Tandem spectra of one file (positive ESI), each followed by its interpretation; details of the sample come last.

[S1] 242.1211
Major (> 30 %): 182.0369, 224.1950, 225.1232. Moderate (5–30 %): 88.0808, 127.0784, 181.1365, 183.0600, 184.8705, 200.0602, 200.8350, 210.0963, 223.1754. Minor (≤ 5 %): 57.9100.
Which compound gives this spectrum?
Tentative composition C12H20NO2S+. A better scan would help confirm this. Some main peaks are unassigned, so the spectrum may be mixed. RT 1.4 min.

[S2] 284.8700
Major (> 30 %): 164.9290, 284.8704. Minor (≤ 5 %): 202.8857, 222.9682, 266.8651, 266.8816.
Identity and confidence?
Reads as inorganic or metal-containing ion. (p = 0.80). RT 0.4 min.

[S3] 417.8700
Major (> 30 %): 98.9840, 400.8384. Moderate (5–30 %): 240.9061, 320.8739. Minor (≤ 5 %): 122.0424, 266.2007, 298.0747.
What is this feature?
Reads as inorganic or metal-containing ion. (p = 0.80). RT 0.8 min.

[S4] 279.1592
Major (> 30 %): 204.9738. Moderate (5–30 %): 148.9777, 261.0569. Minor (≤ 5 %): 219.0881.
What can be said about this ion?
Composition C16H23O4+; not identified further. A better scan would help confirm this. Some main peaks are unassigned, so the spectrum may be mixed. RT 1.3 min.

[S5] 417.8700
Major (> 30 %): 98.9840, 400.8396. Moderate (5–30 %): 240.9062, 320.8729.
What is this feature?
Reads as inorganic or metal-containing ion. (p = 0.80). RT 0.2 min.

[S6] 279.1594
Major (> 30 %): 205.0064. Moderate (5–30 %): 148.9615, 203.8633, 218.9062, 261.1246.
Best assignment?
Composition C16H23O4+; not identified further. A better scan would help confirm this. Some main peaks are unassigned, so the spectrum may be mixed. RT 0.9 min.

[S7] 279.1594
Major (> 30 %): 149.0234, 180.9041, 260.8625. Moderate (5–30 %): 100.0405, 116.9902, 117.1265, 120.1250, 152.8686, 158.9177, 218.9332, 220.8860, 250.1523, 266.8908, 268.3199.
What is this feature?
Composition C16H23O4+; not identified further. A better scan would help confirm this. RT 0.9 min.

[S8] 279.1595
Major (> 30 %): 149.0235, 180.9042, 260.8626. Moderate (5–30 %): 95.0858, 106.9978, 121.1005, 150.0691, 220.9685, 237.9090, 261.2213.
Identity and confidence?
Likely formula C16H22O4 ([M+H]+, ion C16H23O4+). RT 1.9 min.

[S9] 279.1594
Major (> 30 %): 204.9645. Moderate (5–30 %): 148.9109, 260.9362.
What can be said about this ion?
Composition C16H23O4+; not identified further. A better scan would help confirm this. Some main peaks are unassigned, so the spectrum may be mixed. RT 0.7 min.

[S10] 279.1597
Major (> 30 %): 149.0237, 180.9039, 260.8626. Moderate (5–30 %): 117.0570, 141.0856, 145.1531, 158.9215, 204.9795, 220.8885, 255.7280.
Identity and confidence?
Composition C16H23O4+; not identified further. A better scan would help confirm this. RT 0.3 min.

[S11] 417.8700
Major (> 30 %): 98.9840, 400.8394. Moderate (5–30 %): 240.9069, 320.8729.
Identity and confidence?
Reads as inorganic or metal-containing ion. (p = 0.80). RT 0.6 min.

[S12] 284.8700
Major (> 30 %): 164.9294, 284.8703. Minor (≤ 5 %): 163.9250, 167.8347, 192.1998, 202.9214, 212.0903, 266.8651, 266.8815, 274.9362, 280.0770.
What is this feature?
Reads as inorganic or metal-containing ion. (p = 0.80). RT 1.7 min.

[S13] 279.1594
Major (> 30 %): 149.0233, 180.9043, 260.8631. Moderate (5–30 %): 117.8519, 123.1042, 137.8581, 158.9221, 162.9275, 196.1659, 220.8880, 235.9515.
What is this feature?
Composition C16H23O4+; not identified further. A better scan would help confirm this. RT 0.7 min.

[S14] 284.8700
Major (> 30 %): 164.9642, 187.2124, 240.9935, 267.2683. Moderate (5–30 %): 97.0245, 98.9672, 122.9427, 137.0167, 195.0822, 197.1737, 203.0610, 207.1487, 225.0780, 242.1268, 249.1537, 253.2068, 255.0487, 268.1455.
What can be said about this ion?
Reads as inorganic or metal-containing ion. A better scan would help confirm this. (p = 0.78). RT 0.2 min.

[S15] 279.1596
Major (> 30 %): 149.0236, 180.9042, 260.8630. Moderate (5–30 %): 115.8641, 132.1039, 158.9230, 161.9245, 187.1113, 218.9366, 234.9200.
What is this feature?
Composition C16H23O4+; not identified further. A better scan would help confirm this. RT 1.1 min.

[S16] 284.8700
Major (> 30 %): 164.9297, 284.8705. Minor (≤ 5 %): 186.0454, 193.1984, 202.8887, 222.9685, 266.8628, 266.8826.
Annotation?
Reads as inorganic or metal-containing ion. (p = 0.80). RT 1.2 min.

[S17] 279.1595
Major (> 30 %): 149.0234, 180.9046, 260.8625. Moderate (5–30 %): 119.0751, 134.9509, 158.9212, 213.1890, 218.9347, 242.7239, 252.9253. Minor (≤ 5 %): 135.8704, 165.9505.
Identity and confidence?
Composition C16H23O4+; not identified further. A better scan would help confirm this. RT 1.7 min.

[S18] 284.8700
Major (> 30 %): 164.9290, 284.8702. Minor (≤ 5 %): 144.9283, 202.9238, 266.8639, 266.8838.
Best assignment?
Reads as inorganic or metal-containing ion. (p = 0.80). RT 0.2 min.

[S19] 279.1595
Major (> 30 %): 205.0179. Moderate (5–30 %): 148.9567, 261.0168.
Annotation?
Tentative composition C16H23O4+. A better scan would help confirm this. Some main peaks are unassigned, so the spectrum may be mixed. RT 1.8 min.

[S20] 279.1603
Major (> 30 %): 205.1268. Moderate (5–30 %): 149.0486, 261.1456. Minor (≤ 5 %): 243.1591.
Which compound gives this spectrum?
Composition C16H23O4+; not identified further. A better scan would help confirm this. Some main peaks are unassigned, so the spectrum may be mixed. RT 0.1 min.

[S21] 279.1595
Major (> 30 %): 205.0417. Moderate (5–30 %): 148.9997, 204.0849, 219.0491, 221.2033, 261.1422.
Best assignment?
Composition C16H23O4+; not identified further. A better scan would help confirm this. Some main peaks are unassigned, so the spectrum may be mixed. RT 0.5 min.

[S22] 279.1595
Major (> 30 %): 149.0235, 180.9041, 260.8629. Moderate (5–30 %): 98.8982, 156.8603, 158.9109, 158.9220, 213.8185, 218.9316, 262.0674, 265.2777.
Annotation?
Composition C16H23O4+; not identified further. A better scan would help confirm this. RT 0.5 min.

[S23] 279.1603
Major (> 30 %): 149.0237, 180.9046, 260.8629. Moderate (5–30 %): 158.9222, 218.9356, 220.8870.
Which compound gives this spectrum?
Tentative composition C16H23O4+. A better scan would help confirm this. RT 0.1 min.

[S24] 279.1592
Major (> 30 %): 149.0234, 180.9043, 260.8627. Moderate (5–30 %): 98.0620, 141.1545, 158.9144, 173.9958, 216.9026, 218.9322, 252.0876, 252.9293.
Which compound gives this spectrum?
Composition C16H23O4+; not identified further. A better scan would help confirm this. RT 1.3 min.

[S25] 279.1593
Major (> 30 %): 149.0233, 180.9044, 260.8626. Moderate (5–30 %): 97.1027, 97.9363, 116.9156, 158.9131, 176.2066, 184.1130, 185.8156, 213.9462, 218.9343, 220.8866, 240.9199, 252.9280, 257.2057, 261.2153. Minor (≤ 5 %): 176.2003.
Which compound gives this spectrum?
Composition C16H23O4+; not identified further. A better scan would help confirm this. RT 1.6 min.

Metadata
Source: Homo sapiens
Instrument: LTQ Velos ETD
Study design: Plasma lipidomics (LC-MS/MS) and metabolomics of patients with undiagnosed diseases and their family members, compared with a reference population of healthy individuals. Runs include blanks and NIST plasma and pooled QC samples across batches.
Sample metadata: clinical group: undiagnosed disease network participant (proband or relative); method: LC-MS/MS lipidomics, positive mode; material: blood plasma
Study: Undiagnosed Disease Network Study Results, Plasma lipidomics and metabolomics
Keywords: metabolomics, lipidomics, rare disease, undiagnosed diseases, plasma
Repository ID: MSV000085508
